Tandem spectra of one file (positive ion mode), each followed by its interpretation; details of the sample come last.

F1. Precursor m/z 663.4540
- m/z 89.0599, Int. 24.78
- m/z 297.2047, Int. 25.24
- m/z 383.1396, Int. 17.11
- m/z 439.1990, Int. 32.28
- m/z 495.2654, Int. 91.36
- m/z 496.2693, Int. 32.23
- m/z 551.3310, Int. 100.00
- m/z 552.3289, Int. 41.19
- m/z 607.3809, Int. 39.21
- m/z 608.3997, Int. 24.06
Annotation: Ion formula C42H64O4P+; adduct and structure open. RT = 8.8 min

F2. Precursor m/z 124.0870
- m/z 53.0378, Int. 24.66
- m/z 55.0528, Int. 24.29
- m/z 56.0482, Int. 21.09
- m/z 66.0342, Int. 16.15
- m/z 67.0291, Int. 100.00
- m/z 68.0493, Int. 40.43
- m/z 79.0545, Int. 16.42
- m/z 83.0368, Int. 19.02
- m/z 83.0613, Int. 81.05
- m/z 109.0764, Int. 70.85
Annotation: Ion formula C6H10N3+; adduct and structure open. RT = 9.5 min

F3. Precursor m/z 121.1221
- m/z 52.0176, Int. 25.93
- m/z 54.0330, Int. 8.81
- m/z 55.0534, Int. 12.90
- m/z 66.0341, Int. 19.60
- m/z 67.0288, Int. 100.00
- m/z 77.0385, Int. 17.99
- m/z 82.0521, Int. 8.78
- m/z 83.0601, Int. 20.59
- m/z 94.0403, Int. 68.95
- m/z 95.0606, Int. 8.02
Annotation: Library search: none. No formula scored well. RT = 8.5 min

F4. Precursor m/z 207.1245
- m/z 80.0503, Int. 29.00 [C5H6N+ loss of C5H9N3O]
- m/z 83.0597, Int. 50.39 [C4H7N2+ loss of C6H8N2O]
- m/z 84.0426, Int. 16.59
- m/z 84.9587, Int. 23.61
- m/z 107.0604, Int. 44.58 [C6H7N2+ loss of C4H8N2O]
- m/z 123.0783, Int. 18.41 [C6H9N3+•]
- m/z 123.0899, Int. 17.29
- m/z 124.0867, Int. 100.00 [C6H10N3+ loss of C4H5NO]
- m/z 148.0881, Int. 46.24
- m/z 165.1119, Int. 19.38
Annotation: C10H15N4O+; most likely C10H14N4O as [M+H]+. No structure assigned. A better scan would help confirm this. (p = 0.80). RT = 8.7 min

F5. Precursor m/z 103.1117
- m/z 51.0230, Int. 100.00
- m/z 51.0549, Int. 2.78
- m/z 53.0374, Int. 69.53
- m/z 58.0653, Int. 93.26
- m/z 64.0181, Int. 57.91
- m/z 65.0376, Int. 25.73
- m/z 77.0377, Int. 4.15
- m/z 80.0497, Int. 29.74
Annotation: C6H15O+; most likely C6H14O as [M+H]+. No structure assigned. Much of the strong signal is not assigned to this ion. RT = 8.8 min

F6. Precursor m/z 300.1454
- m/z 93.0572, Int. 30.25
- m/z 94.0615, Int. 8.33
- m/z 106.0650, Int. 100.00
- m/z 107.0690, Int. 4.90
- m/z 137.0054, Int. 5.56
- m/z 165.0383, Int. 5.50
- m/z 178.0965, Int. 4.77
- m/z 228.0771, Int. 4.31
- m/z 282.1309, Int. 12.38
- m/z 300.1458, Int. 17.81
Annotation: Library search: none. Tentative formulas, best first: C14H22NO6+ (score 0.51, explains 37%). If right, neutral C14H21NO6, [M+H]+. Under C14H22NO6+: fragment formulas: 165.0383 C5H9O6+, 106.0650 C7H8N+. RT = 8.5 min

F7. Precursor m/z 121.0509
- m/z 52.0179, Int. 16.66 [C3H2N+ loss of C2H3N3]
- m/z 53.0206, Int. 4.05
- m/z 54.0336, Int. 18.41 [C3H4N+ loss of C2HN3]
- m/z 66.0337, Int. 9.23 [C4H4N+ loss of CHN3]
- m/z 67.0288, Int. 100.00 [C3H3N2+ loss of C2H2N2]
- m/z 81.0441, Int. 7.10 [C4H5N2+ loss of CN2]
- m/z 81.0545, Int. 4.28
- m/z 94.0397, Int. 60.74 [C4H4N3+ loss of HCN]
- m/z 95.0597, Int. 5.01
- m/z 121.0517, Int. 20.23 [precursor]
Annotation: Tentatively Purine, c1ncc2nc[nH]c2n1 or a related isomer (C5H4N4, [M+H]+). (p = 0.58). RT = 8.9 min.
Ranked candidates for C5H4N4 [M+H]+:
Purine, c1ncc2nc[nH]c2n1: 0.40
none of these: 0.60

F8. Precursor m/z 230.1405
- m/z 124.0864, Int. 3.75 [C6H10N3+ loss of C6H6N2]
- m/z 148.0881, Int. 1.79
- m/z 172.0860, Int. 1.13 [C10H10N3+ loss of C2H6N2]
- m/z 189.1135, Int. 10.93 [C10H13N4+ loss of C2H3N]
- m/z 190.0984, Int. 3.71
- m/z 190.1146, Int. 3.04
- m/z 203.1193, Int. 1.08
- m/z 213.1136, Int. 4.58 [C12H13N4+ loss of NH3]
- m/z 214.1147, Int. 2.41
- m/z 230.1404, Int. 100.00 [precursor]
Annotation: Ion formula probably C12H16N5+. (p = 0.54). RT = 8.4 min

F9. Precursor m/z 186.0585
- m/z 77.0383, Int. 0.72 [C6H5+ loss of C2H7NO2S]
- m/z 84.9590, Int. 0.89
- m/z 93.0579, Int. 4.48 [C6H7N+•]
- m/z 106.0653, Int. 9.30 [C7H8N+ loss of CH4O2S]
- m/z 107.0689, Int. 1.48
- m/z 128.0754, Int. 0.78
- m/z 148.0849, Int. 1.90
- m/z 168.0465, Int. 3.41
- m/z 169.0517, Int. 0.68
- m/z 186.0584, Int. 100.00 [precursor]
Annotation: C8H12NO2S+; most likely C8H11NO2S as [M+H]+. No structure assigned. Likely class: Pyridines and derivatives. A better scan would help confirm this. (p = 0.93). RT = 8.9 min

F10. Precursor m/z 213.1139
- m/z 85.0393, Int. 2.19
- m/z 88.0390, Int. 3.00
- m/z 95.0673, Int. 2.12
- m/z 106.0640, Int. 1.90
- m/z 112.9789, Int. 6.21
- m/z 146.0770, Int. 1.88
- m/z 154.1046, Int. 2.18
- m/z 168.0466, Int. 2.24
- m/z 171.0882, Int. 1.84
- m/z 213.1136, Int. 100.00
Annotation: Ion formula probably C12H13N4+. Another ion of the same compound would help confirm this. RT = 9.2 min

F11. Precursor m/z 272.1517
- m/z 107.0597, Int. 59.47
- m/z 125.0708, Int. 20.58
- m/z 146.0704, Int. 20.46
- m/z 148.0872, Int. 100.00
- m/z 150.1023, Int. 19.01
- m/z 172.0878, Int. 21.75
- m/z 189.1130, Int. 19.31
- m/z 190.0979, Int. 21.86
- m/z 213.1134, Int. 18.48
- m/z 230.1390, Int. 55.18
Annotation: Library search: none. Tentative formulas, best first: C14H18N5O+ (score 0.18, explains 59%). Small ions: 150.1023 C8H12N3+, 125.0708 C6H9N2O+, 107.0597 C6H7N2+. RT = 9.2 min

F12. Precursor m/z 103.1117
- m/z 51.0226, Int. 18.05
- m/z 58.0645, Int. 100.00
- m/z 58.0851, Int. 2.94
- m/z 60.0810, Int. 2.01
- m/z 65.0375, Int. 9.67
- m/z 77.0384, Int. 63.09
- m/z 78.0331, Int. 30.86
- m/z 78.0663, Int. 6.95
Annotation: Ion formula probably C6H15O+. A better scan would help confirm this. Much of the strong signal is not assigned to this ion. RT = 8.9 min

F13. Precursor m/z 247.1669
- m/z 91.0566, Int. 6.15
- m/z 124.0862, Int. 100.00 [C6H10N3+ loss of C6H9N3]
- m/z 125.0735, Int. 5.71
- m/z 125.0906, Int. 5.92
- m/z 148.0877, Int. 5.86 [C8H10N3+ loss of C4H9N3]
- m/z 165.1140, Int. 8.60 [C8H13N4+ loss of C4H6N2]
- m/z 190.0989, Int. 5.64
- m/z 206.1418, Int. 7.27
- m/z 207.1239, Int. 49.68
- m/z 247.1658, Int. 10.03 [precursor]
Annotation: Ion formula C12H19N6+; adduct and structure open. A better scan would help confirm this. (p = 0.97). RT = 9.0 min

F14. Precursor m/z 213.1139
- m/z 93.0563, Int. 26.44 [C6H7N+•]
- m/z 106.0646, Int. 74.07 [C7H8N+ loss of C5H5N3]
- m/z 132.0659, Int. 12.94
- m/z 133.0746, Int. 9.59
- m/z 146.0846, Int. 18.08 [C9H10N2+•]
- m/z 150.0365, Int. 10.13
- m/z 173.0937, Int. 25.17 [C10H11N3+•]
- m/z 174.1013, Int. 13.50
- m/z 198.0900, Int. 13.10 [C11H10N4+•]
- m/z 213.1140, Int. 100.00 [precursor]
Annotation: Ion formula probably C12H13N4+. (p = 0.64). RT = 9.2 min

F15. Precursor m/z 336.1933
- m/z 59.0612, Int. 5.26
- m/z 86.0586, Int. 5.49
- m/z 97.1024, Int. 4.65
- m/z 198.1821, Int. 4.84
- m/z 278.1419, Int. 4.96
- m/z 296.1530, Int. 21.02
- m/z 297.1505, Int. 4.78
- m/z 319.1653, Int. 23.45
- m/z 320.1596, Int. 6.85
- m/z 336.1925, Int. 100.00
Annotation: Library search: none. No formula scored well. Mass differences fit NH3 to 319.1653. RT = 8.7 min

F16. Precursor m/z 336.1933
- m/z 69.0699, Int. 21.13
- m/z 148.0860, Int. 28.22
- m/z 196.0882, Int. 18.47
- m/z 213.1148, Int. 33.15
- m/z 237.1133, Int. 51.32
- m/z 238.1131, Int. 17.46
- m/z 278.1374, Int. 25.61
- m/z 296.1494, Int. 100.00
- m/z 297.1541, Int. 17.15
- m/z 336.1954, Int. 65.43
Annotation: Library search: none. No formula scored well. Small ions: 69.0699 C5H9+. RT = 9.4 min

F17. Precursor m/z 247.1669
- m/z 82.0502, Int. 7.44
- m/z 84.9595, Int. 15.43
- m/z 124.0869, Int. 100.00 [C6H10N3+ loss of C6H9N3]
- m/z 125.0697, Int. 10.83
- m/z 136.0881, Int. 7.65
- m/z 148.0849, Int. 15.60
- m/z 165.1128, Int. 24.12 [C8H13N4+ loss of C4H6N2]
- m/z 166.0966, Int. 7.60
- m/z 189.1148, Int. 8.56
- m/z 206.1479, Int. 7.54
Annotation: Ion formula probably C12H19N6+. Another ion of the same compound would help confirm this. (p = 0.75). RT = 8.8 min

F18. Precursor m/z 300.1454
- m/z 59.0321, Int. 7.38
- m/z 81.0301, Int. 5.58
- m/z 81.0707, Int. 4.80 [C6H9+]
- m/z 93.0568, Int. 18.07 [C6H7N+•]
- m/z 106.0646, Int. 100.00 [C7H8N+ loss of C7H14O6]
- m/z 107.0691, Int. 16.30
- m/z 134.0698, Int. 5.05
- m/z 202.1202, Int. 5.92
- m/z 282.1336, Int. 10.52 [C14H20NO5+ loss of H2O]
- m/z 300.1440, Int. 15.54 [precursor]
Annotation: Ion formula probably C14H22NO6+. The call may need more than this one scan. (p = 0.55). RT = 9.1 min

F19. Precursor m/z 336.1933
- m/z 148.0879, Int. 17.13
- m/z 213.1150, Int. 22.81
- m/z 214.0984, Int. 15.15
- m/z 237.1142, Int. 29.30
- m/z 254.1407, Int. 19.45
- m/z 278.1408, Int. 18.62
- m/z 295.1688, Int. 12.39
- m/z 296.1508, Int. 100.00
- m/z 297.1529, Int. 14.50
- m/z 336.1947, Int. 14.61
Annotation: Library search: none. No formula scored well. RT = 9.3 min

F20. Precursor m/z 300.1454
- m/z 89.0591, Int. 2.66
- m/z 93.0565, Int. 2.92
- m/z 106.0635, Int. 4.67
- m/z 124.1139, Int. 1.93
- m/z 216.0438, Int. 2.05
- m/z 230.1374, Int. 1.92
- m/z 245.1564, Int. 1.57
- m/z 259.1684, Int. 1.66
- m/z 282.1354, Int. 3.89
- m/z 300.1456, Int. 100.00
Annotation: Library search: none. No formula scored well. Mass differences fit C6H8O6 to 124.1139. Small ions: 89.0591 C4H9O2+. RT = 9.2 min

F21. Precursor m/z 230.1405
- m/z 107.0607, Int. 1.65 [C6H7N2+ loss of C6H9N3]
- m/z 124.0863, Int. 3.58 [C6H10N3+ loss of C6H6N2]
- m/z 148.0876, Int. 1.89 [C8H10N3+ loss of C4H6N2]
- m/z 149.0834, Int. 1.69
- m/z 172.0875, Int. 2.38 [C10H10N3+ loss of C2H6N2]
- m/z 189.1135, Int. 11.38 [C10H13N4+ loss of C2H3N]
- m/z 213.1145, Int. 9.82
- m/z 213.1386, Int. 1.97
- m/z 214.1037, Int. 2.30
- m/z 230.1400, Int. 100.00 [precursor]
Annotation: Ion formula probably C12H16N5+. (p = 0.76). RT = 8.9 min

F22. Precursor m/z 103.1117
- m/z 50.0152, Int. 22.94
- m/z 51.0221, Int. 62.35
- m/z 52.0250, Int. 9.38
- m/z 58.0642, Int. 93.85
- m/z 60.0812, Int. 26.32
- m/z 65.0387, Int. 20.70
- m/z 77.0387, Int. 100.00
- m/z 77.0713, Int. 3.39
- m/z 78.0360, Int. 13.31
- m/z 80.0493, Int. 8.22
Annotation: Ion formula probably C6H15O+. A better scan would help confirm this. Much of the strong signal is not assigned to this ion. RT = 8.4 min

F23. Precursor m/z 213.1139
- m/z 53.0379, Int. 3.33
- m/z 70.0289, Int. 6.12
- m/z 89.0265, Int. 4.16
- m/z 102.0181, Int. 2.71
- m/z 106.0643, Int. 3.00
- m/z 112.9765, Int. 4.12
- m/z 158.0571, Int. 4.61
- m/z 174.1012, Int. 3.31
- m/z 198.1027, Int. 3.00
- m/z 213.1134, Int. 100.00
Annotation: Ion formula probably C12H13N4+. A better scan would help confirm this. RT = 9.2 min

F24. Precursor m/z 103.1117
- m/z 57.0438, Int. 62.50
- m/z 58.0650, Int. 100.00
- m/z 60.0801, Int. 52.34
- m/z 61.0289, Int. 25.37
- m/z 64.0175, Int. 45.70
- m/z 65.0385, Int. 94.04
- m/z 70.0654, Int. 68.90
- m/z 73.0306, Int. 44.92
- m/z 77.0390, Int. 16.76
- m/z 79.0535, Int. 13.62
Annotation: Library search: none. No formula scored well. Small ions: 60.0801 C3H10N+, 58.0650 C3H8N+. RT = 8.8 min

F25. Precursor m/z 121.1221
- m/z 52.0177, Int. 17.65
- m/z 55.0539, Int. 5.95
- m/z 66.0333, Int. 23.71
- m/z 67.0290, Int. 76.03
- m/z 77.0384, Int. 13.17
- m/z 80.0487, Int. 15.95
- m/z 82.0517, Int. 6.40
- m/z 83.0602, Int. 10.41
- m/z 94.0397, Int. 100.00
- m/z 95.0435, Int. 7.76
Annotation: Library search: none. No formula scored well. RT = 9.0 min

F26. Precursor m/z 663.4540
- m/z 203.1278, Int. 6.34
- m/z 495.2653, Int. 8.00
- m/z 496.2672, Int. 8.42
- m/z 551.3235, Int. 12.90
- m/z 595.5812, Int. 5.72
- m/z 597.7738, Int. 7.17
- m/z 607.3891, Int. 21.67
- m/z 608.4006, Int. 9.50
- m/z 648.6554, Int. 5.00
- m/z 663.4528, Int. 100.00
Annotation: Tentatively Tris(2,4-di-tert-butylphenyl)phosphate, CC(C)(C)c1ccc(OP(=O)(Oc2ccc(C(C)(C)C)cc2C(C)(C)C)Oc2ccc(C(C)(C)C)cc2C(C)(C)C)c(C(C)(C)C)c1 or a related isomer (C42H63O4P, [M+H]+). RT = 8.8 min

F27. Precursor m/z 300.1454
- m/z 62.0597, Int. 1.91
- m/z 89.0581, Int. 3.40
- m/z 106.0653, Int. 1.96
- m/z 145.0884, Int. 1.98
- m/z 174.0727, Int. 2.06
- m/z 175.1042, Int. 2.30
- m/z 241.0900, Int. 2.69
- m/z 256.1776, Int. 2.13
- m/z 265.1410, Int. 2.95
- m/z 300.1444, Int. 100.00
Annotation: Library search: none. No formula scored well. Small ions: 106.0653 C7H8N+, 62.0597 C2H8NO+. RT = 9.1 min

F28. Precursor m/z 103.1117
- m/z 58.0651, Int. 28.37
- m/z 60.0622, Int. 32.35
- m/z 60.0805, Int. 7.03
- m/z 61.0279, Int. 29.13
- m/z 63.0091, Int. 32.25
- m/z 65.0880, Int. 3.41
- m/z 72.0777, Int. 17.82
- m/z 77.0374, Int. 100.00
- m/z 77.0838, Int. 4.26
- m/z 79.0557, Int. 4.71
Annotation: C6H15O+; most likely C6H14O as [M+H]+. No structure assigned. Much of the strong signal is not assigned to this ion. RT = 8.4 min

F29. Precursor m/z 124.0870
- m/z 53.0373, Int. 28.20
- m/z 55.0537, Int. 12.43 [C4H7+ loss of C2H3N3]
- m/z 56.0500, Int. 12.26 [C3H6N+ loss of C3H4N2]
- m/z 66.0338, Int. 79.25 [C4H4N+ loss of C2H6N2]
- m/z 67.0283, Int. 79.05 [C3H3N2+ loss of C3H7N]
- m/z 68.0485, Int. 13.45 [C4H6N+ loss of C2H4N2]
- m/z 83.0594, Int. 100.00 [C4H7N2+ loss of C2H3N]
- m/z 84.0546, Int. 19.25 [C3H6N3+ loss of C3H4]
- m/z 107.0591, Int. 16.58
- m/z 109.0755, Int. 17.13
Annotation: Ion formula C6H10N3+; adduct and structure open. A better scan would help confirm this. (p = 0.97). RT = 9.5 min

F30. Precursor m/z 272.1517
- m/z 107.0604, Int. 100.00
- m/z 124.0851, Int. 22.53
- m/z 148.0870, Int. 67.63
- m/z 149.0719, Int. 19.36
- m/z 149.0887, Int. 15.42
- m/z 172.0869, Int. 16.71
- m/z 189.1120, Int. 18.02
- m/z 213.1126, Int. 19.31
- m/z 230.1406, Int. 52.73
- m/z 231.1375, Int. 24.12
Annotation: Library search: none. No formula scored well. Mass differences fit C2H2O to 230.1406. Small ions: 172.0869 C10H10N3+, 148.0870 C8H10N3+, 107.0604 C6H7N2+. RT = 8.4 min

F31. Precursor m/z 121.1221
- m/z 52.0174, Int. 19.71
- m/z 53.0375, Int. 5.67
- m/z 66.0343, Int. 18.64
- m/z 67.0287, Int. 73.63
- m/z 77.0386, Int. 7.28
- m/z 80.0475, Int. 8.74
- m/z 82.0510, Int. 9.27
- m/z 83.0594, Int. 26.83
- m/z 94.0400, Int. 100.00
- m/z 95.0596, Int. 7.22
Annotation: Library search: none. No formula scored well. RT = 9.0 min

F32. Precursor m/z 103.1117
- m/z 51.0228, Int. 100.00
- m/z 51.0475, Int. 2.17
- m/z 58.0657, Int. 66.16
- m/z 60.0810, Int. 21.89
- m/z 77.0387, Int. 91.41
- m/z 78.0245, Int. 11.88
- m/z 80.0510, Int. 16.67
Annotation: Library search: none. No formula scored well. Small ions: 60.0810 C3H10N+, 58.0657 C3H8N+. RT = 9.3 min

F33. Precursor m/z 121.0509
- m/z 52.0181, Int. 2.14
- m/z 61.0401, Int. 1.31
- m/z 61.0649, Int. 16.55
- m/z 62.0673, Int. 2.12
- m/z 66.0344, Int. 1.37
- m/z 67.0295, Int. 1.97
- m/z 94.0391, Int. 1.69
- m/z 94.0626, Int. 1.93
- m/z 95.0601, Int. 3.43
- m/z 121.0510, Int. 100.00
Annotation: Ion formula probably C5H5N4+. RT = 8.9 min

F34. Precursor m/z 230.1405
- m/z 66.0330, Int. 31.42 [C4H4N+ loss of C8H12N4]
- m/z 107.0599, Int. 72.46 [C6H7N2+ loss of C6H9N3]
- m/z 109.0758, Int. 28.47 [C6H9N2+ loss of C6H7N3]
- m/z 124.0867, Int. 94.04 [C6H10N3+ loss of C6H6N2]
- m/z 148.0866, Int. 81.05 [C8H10N3+ loss of C4H6N2]
- m/z 149.0845, Int. 19.63
- m/z 172.0868, Int. 32.64 [C10H10N3+ loss of C2H6N2]
- m/z 173.0901, Int. 20.28
- m/z 189.1129, Int. 100.00 [C10H13N4+ loss of C2H3N]
- m/z 213.1138, Int. 39.38 [C12H13N4+ loss of NH3]
Annotation: Ion formula probably C12H16N5+. (p = 0.80). RT = 8.9 min

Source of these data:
Organism or sample type: Mus musculus
Material: gastric antrum isolated glands
Method: lipidomics CSH positive MS/MS
Project: Metabolomics Workbench ST000354 - GNPS - Metabolite comparison of mouse gastric tissue and glands
